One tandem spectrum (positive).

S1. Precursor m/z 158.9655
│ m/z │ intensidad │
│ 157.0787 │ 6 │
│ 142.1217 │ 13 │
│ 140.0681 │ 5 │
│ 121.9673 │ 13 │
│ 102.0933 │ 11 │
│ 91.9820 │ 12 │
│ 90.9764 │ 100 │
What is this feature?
Probably not a sample metabolite as such: salt cluster ion, C2H2O4Na3+. This scan alone may not settle the call. Eluted at 838 s.

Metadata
Organism: Mus musculus
MS platform: maXis
Study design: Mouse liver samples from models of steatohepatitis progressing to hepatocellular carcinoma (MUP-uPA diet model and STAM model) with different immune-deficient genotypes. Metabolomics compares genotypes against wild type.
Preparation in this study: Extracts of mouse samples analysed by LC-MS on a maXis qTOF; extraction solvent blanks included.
Sample: model: MUP-uPA
Data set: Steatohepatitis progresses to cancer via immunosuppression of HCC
